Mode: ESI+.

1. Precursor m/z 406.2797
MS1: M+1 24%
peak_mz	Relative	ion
185.0811	1.00	C9H13O4+
129.0181	0.74	C5H5O4+
355.1460	0.26
55.0165	0.15
C20H40NO7+; most likely C20H36O7 as [M+NH4]+. No structure assigned. Likely class: Carboxylic acids and derivatives. This scan alone may not settle the call. Elutes at 605 s.
Structure candidates for C20H36O7 [M+NH4]+, most likely first: CCCCCCOC(=O)C(O)(CC(=O)OCCCC)CC(=O)OCCCC (25%); CCCCCCOC(=O)CC(O)(CC(=O)OCCCC)C(=O)OCCCC (in silico) (13%); tributyl 2-ethoxypropane-1,2,3-tricarboxylate, CCCCOC(=O)CC(CC(=O)OCCCC)(OCC)C(=O)OCCCC (3%); something else (59%)

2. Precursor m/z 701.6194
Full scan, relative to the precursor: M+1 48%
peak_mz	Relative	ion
384.3253	1.00	C26H42NO+
401.3521	0.43	C26H45N2O+
131.0852	0.20	C10H11+
105.0697	0.20	C8H9+
355.2981	0.13	C25H39O+
117.0698	0.11	C9H9+
665.5979	0.08	C44H77N2O2+ (2 H2O lost)
367.2979	0.06	C26H39O+
145.1014	0.05	C11H13+
187.1479	0.03
201.1637	0.03
159.1165	0.03
[M+H]+ of C44H80N2O4; a weak lead is CCCCCCC(O)CCCCCCCCCCC(=O)NCc1cccc(CNC(=O)CCCCCCCCCCC(O)CCCCCC)c1 or something close to it. Likely class: Fatty Acyls. Elutes at 626 s.
Structure candidates for C44H80N2O4 [M+H]+, most likely first: CCCCCCC(O)CCCCCCCCCCC(=O)NCc1cccc(CNC(=O)CCCCCCCCCCC(O)CCCCCC)c1 (54%); something else (46%)

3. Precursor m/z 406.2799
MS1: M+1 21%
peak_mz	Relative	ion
129.0176	1.00	C5H5O4+
185.0807	0.85	C9H13O4+
224.1172	0.25
250.8331	0.21
263.0683	0.20
147.8261	0.19
220.1749	0.18
C20H40NO7+; most likely C20H36O7 as [M+NH4]+. No structure assigned. Likely class: Carboxylic acids and derivatives. This scan alone may not settle the call. Elutes at 618 s.
Structure candidates for C20H36O7 [M+NH4]+, most likely first: CCCCCCOC(=O)C(O)(CC(=O)OCCCC)CC(=O)OCCCC (25%); CCCCCCOC(=O)CC(O)(CC(=O)OCCCC)C(=O)OCCCC (in silico) (13%); tributyl 2-ethoxypropane-1,2,3-tricarboxylate, CCCCOC(=O)CC(CC(=O)OCCCC)(OCC)C(=O)OCCCC (3%); something else (59%)

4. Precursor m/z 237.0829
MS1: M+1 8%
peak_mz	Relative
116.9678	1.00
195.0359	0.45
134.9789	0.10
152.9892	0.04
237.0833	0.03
Reads as calcium adduct ion (CaC8H21O3S+). Elutes at 617 s.

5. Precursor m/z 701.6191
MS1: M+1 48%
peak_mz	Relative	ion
384.3251	1.00	C26H42NO+
401.3519	0.49	C26H45N2O+
105.0697	0.20	C8H9+
131.0852	0.17	C10H11+
355.2978	0.16	C25H39O+
117.0696	0.12	C9H9+
665.5934	0.07
145.1010	0.06	C11H13+
367.2980	0.06	C26H39O+
122.0965	0.04
159.1164	0.03
[M+H]+ of C44H80N2O4; a weak lead is CCCCCCC(O)CCCCCCCCCCC(=O)NCc1cccc(CNC(=O)CCCCCCCCCCC(O)CCCCCC)c1 or something close to it. Likely class: Fatty Acyls. Elutes at 600 s.
Structure candidates for C44H80N2O4 [M+H]+, most likely first: CCCCCCC(O)CCCCCCCCCCC(=O)NCc1cccc(CNC(=O)CCCCCCCCCCC(O)CCCCCC)c1 (54%); something else (46%)

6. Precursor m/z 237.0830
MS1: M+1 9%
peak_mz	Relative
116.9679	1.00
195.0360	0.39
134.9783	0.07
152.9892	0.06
Reads as calcium adduct ion (CaC8H21O3S+). Elutes at 636 s.

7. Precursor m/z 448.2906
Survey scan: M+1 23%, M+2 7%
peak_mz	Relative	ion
129.0182	1.00	C5H5O4+
185.0806	0.55	C9H13O4+
157.0124	0.39	C6H5O5+
161.0821	0.34
111.0124	0.34
70.0917	0.31
61.0879	0.26
Tentative composition C22H42NO8+. Elutes at 606 s.

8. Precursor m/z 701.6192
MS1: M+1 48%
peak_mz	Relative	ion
384.3254	1.00	C26H42NO+
401.3518	0.48	C26H45N2O+
105.0698	0.19	C8H9+
355.2990	0.18	C25H39O+
131.0855	0.15	C10H11+
117.0697	0.14	C9H9+
665.5960	0.09	C44H77N2O2+ (2 H2O lost)
145.1011	0.08	C11H13+
367.2991	0.05	C26H39O+
187.1484	0.04
173.1318	0.04
122.0961	0.03
201.1633	0.03
[M+H]+ of C44H80N2O4; a weak lead is CCCCCCC(O)CCCCCCCCCCC(=O)NCc1cccc(CNC(=O)CCCCCCCCCCC(O)CCCCCC)c1 or something close to it. Likely class: Fatty Acyls. Elutes at 633 s.
Structure candidates for C44H80N2O4 [M+H]+, most likely first: CCCCCCC(O)CCCCCCCCCCC(=O)NCc1cccc(CNC(=O)CCCCCCCCCCC(O)CCCCCC)c1 (54%); something else (46%)

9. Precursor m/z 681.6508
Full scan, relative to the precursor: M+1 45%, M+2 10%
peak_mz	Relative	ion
381.3831	1.00	C24H49N2O+
645.6277	0.50	C42H81N2O2+ (2 H2O lost)
100.1119	0.41	C6H14N+
364.3564	0.24	C24H46NO+
117.1382	0.09	C6H17N2+
[M+H]+ of C42H84N2O4; a weak lead is CCCCCCC(O)CCCCCCCCCCC(=O)NCCCCCCNC(=O)CCCCCCCCCCC(O)CCCCCC or something close to it. Likely class: Fatty Acyls. Elutes at 610 s.
Structure candidates for C42H84N2O4 [M+H]+, most likely first: CCCCCCC(O)CCCCCCCCCCC(=O)NCCCCCCNC(=O)CCCCCCCCCCC(O)CCCCCC (51%); something else (49%)

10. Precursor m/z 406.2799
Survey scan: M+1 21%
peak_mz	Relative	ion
129.0178	1.00	C5H5O4+
185.0810	0.82	C9H13O4+
352.3534	0.23
167.9619	0.21
94.8995	0.18
55.9882	0.17
56.0808	0.15
C20H40NO7+; most likely C20H36O7 as [M+NH4]+. No structure assigned. Likely class: Carboxylic acids and derivatives. This scan alone may not settle the call. Elutes at 612 s.
Structure candidates for C20H36O7 [M+NH4]+, most likely first: CCCCCCOC(=O)C(O)(CC(=O)OCCCC)CC(=O)OCCCC (25%); CCCCCCOC(=O)CC(O)(CC(=O)OCCCC)C(=O)OCCCC (in silico) (13%); tributyl 2-ethoxypropane-1,2,3-tricarboxylate, CCCCOC(=O)CC(CC(=O)OCCCC)(OCC)C(=O)OCCCC (3%); something else (59%)

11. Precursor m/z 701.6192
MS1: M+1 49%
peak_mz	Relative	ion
384.3253	1.00	C26H42NO+
401.3520	0.43	C26H45N2O+
105.0698	0.21	C8H9+
131.0854	0.17	C10H11+
117.0698	0.14	C9H9+
355.3001	0.12	C25H39O+
145.1010	0.07	C11H13+
665.5930	0.07
367.2977	0.06	C26H39O+
187.1475	0.04	C14H19+
201.1637	0.03
[M+H]+ of C44H80N2O4; a weak lead is CCCCCCC(O)CCCCCCCCCCC(=O)NCc1cccc(CNC(=O)CCCCCCCCCCC(O)CCCCCC)c1 or something close to it. Likely class: Fatty Acyls. Elutes at 613 s.
Structure candidates for C44H80N2O4 [M+H]+, most likely first: CCCCCCC(O)CCCCCCCCCCC(=O)NCc1cccc(CNC(=O)CCCCCCCCCCC(O)CCCCCC)c1 (54%); something else (46%)

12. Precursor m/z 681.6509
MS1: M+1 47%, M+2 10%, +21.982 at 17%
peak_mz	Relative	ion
381.3833	1.00	C24H49N2O+
645.6288	0.51	C42H81N2O2+ (2 H2O lost)
100.1119	0.41	C6H14N+
364.3566	0.24	C24H46NO+
117.1385	0.08	C6H17N2+
[M+H]+ of C42H84N2O4; a weak lead is CCCCCCC(O)CCCCCCCCCCC(=O)NCCCCCCNC(=O)CCCCCCCCCCC(O)CCCCCC or something close to it. Likely class: Fatty Acyls. Elutes at 636 s.
Structure candidates for C42H84N2O4 [M+H]+, most likely first: CCCCCCC(O)CCCCCCCCCCC(=O)NCCCCCCNC(=O)CCCCCCCCCCC(O)CCCCCC (51%); something else (49%)

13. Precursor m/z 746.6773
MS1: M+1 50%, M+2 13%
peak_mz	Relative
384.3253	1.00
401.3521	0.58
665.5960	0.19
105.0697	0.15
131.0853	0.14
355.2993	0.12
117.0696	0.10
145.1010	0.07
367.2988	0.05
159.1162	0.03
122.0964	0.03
Tentative formulas, best first: C46H88N3O4+, score 0.19. Low-mass fragments fit 145.1010 C11H13+, 131.0853 C10H11+, 117.0696 C9H9+, 105.0697 C8H9+. Elutes at 613 s.

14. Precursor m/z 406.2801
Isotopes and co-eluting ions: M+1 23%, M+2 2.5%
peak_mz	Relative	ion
185.0811	1.00	C9H13O4+
129.0179	0.75	C5H5O4+
189.8799	0.23
73.8906	0.21
112.9007	0.19
170.8457	0.18
193.0417	0.18
93.9866	0.18
61.0205	0.15
C20H40NO7+; most likely C20H36O7 as [M+NH4]+. No structure assigned. Likely class: Carboxylic acids and derivatives. This scan alone may not settle the call. Elutes at 625 s.
Structure candidates for C20H36O7 [M+NH4]+, most likely first: CCCCCCOC(=O)C(O)(CC(=O)OCCCC)CC(=O)OCCCC (25%); CCCCCCOC(=O)CC(O)(CC(=O)OCCCC)C(=O)OCCCC (in silico) (13%); tributyl 2-ethoxypropane-1,2,3-tricarboxylate, CCCCOC(=O)CC(CC(=O)OCCCC)(OCC)C(=O)OCCCC (3%); something else (59%)

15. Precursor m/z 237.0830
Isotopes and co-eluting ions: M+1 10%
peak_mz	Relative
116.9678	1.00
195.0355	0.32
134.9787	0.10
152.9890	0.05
Reads as calcium adduct ion (CaC8H21O3S+). Elutes at 610 s.

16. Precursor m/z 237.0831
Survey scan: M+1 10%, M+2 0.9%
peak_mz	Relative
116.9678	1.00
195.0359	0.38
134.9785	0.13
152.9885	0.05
Reads as calcium adduct ion (CaC8H21O3S+). Elutes at 623 s.

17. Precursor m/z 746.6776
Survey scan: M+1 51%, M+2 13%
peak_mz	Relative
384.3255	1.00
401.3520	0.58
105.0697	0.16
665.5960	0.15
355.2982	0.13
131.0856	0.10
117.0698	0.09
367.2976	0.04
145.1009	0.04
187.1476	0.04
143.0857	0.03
Low-mass fragments fit 131.0856 C10H11+, 117.0698 C9H9+, 105.0697 C8H9+. Elutes at 626 s.

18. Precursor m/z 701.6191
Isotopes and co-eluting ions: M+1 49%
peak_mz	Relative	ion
384.3253	1.00	C26H42NO+
401.3522	0.41	C26H45N2O+
105.0698	0.25	C8H9+
355.2985	0.17	C25H39O+
131.0852	0.17	C10H11+
117.0697	0.15	C9H9+
145.1009	0.09	C11H13+
665.6011	0.08
367.2962	0.05	C21H39N2O3+
122.0966	0.04
187.1487	0.04
201.1631	0.04
159.1160	0.03
[M+H]+ of C44H80N2O4; a weak lead is CCCCCCC(O)CCCCCCCCCCC(=O)NCc1cccc(CNC(=O)CCCCCCCCCCC(O)CCCCCC)c1 or something close to it. Likely class: Fatty Acyls. Elutes at 607 s.
Structure candidates for C44H80N2O4 [M+H]+, most likely first: CCCCCCC(O)CCCCCCCCCCC(=O)NCc1cccc(CNC(=O)CCCCCCCCCCC(O)CCCCCC)c1 (53%); something else (47%)

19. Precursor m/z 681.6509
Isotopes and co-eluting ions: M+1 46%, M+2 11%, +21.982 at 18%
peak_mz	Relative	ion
381.3833	1.00	C24H49N2O+
645.6286	0.46	C42H81N2O2+ (2 H2O lost)
100.1119	0.40	C6H14N+
364.3567	0.21	C24H46NO+
117.1386	0.09	C6H17N2+
[M+H]+ of C42H84N2O4; a weak lead is CCCCCCC(O)CCCCCCCCCCC(=O)NCCCCCCNC(=O)CCCCCCCCCCC(O)CCCCCC or something close to it. Likely class: Fatty Acyls. Elutes at 629 s.
Structure candidates for C42H84N2O4 [M+H]+, most likely first: CCCCCCC(O)CCCCCCCCCCC(=O)NCCCCCCNC(=O)CCCCCCCCCCC(O)CCCCCC (51%); something else (49%)

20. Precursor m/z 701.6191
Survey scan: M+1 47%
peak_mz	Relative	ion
384.3254	1.00	C26H42NO+
401.3521	0.42	C26H45N2O+
105.0698	0.20	C8H9+
131.0854	0.16	C10H11+
355.2989	0.13	C25H39O+
117.0695	0.13	C9H9+
145.1006	0.07	C11H13+
665.5929	0.06
122.0961	0.03
[M+H]+ of C44H80N2O4; a weak lead is CCCCCCC(O)CCCCCCCCCCC(=O)NCc1cccc(CNC(=O)CCCCCCCCCCC(O)CCCCCC)c1 or something close to it. Likely class: Fatty Acyls. Elutes at 620 s.
Structure candidates for C44H80N2O4 [M+H]+, most likely first: CCCCCCC(O)CCCCCCCCCCC(=O)NCc1cccc(CNC(=O)CCCCCCCCCCC(O)CCCCCC)c1 (54%); something else (46%)

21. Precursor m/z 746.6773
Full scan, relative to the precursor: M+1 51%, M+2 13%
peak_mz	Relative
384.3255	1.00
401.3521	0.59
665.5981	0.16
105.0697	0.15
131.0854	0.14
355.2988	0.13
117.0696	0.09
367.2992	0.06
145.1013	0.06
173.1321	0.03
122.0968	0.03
Low-mass fragments fit 145.1013 C11H13+, 131.0854 C10H11+, 117.0696 C9H9+, 105.0697 C8H9+. Elutes at 632 s.

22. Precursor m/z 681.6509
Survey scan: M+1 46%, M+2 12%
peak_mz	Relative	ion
381.3829	1.00	C24H49N2O+
645.6279	0.59	C42H81N2O2+ (2 H2O lost)
100.1119	0.45	C6H14N+
364.3554	0.22
117.1384	0.07	C6H17N2+
645.5237	0.04
[M+H]+ of C42H84N2O4; a weak lead is CCCCCCC(O)CCCCCCCCCCC(=O)NCCCCCCNC(=O)CCCCCCCCCCC(O)CCCCCC or something close to it. Likely class: Fatty Acyls. Elutes at 604 s.
Structure candidates for C42H84N2O4 [M+H]+, most likely first: CCCCCCC(O)CCCCCCCCCCC(=O)NCCCCCCNC(=O)CCCCCCCCCCC(O)CCCCCC (51%); something else (49%)

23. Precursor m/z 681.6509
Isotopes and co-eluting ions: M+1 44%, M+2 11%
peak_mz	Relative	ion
381.3833	1.00	C24H49N2O+
645.6274	0.50	C42H81N2O2+ (2 H2O lost)
100.1119	0.47	C6H14N+
364.3570	0.26	C24H46NO+
117.1386	0.12	C6H17N2+
[M+H]+ of C42H84N2O4; a weak lead is CCCCCCC(O)CCCCCCCCCCC(=O)NCCCCCCNC(=O)CCCCCCCCCCC(O)CCCCCC or something close to it. Likely class: Fatty Acyls. Elutes at 617 s.
Structure candidates for C42H84N2O4 [M+H]+, most likely first: CCCCCCC(O)CCCCCCCCCCC(=O)NCCCCCCNC(=O)CCCCCCCCCCC(O)CCCCCC (51%); something else (49%)

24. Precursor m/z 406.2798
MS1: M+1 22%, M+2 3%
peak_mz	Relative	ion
185.0801	1.00	C9H13O4+
129.0183	0.81	C5H5O4+
371.0593	0.23
393.8051	0.20
95.9266	0.17
75.1089	0.17
C20H40NO7+; most likely C20H36O7 as [M+NH4]+. No structure assigned. Likely class: Carboxylic acids and derivatives. This scan alone may not settle the call. Elutes at 631 s.
Structure candidates for C20H36O7 [M+NH4]+, most likely first: CCCCCCOC(=O)C(O)(CC(=O)OCCCC)CC(=O)OCCCC (25%); CCCCCCOC(=O)CC(O)(CC(=O)OCCCC)C(=O)OCCCC (in silico) (13%); tributyl 2-ethoxypropane-1,2,3-tricarboxylate, CCCCOC(=O)CC(CC(=O)OCCCC)(OCC)C(=O)OCCCC (3%); something else (59%)

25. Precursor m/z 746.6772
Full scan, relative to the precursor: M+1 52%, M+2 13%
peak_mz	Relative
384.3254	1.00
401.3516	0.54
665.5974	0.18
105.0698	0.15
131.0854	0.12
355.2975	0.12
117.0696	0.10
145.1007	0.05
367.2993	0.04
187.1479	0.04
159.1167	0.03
Low-mass fragments fit 145.1007 C11H13+, 131.0854 C10H11+, 117.0696 C9H9+, 105.0698 C8H9+. Elutes at 620 s.

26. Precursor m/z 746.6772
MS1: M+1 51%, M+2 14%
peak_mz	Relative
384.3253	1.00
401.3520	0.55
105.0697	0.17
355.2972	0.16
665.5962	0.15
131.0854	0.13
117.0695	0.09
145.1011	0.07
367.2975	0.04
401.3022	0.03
Low-mass fragments fit 145.1011 C11H13+, 131.0854 C10H11+, 117.0695 C9H9+, 105.0697 C8H9+. Elutes at 600 s.

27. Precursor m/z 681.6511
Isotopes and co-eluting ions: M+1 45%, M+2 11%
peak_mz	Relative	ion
381.3835	1.00	C24H49N2O+
645.6277	0.57	C42H81N2O2+ (2 H2O lost)
100.1119	0.47	C6H14N+
364.3565	0.25	C24H46NO+
117.1386	0.10	C6H17N2+
[M+H]+ of C42H84N2O4; a weak lead is CCCCCCC(O)CCCCCCCCCCC(=O)NCCCCCCNC(=O)CCCCCCCCCCC(O)CCCCCC or something close to it. Likely class: Fatty Acyls. Elutes at 623 s.
Structure candidates for C42H84N2O4 [M+H]+, most likely first: CCCCCCC(O)CCCCCCCCCCC(=O)NCCCCCCNC(=O)CCCCCCCCCCC(O)CCCCCC (51%); something else (49%)

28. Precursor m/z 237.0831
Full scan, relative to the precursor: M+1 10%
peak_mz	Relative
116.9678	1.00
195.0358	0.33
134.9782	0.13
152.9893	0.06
Reads as calcium adduct ion (CaC8H21O3S+). Elutes at 603 s.

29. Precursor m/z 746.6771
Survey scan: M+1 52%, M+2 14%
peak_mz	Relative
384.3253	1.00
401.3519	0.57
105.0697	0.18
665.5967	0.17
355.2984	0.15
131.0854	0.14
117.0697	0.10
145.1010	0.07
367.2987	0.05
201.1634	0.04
Tentative formulas, best first: C46H88N3O4+, score 0.24. Low-mass fragments fit 145.1010 C11H13+, 131.0854 C10H11+, 117.0697 C9H9+, 105.0697 C8H9+. Elutes at 607 s.

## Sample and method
Organism or sample type: Homo sapiens
Instrument: Thermo Q Exactive Orbitrap
This injection: treatment: 13C3 serine tracer; method: reversed phase C30, positive mode; time: 24 hours; strain: A549; material: lung cancer cells; genotype: wild type
Title: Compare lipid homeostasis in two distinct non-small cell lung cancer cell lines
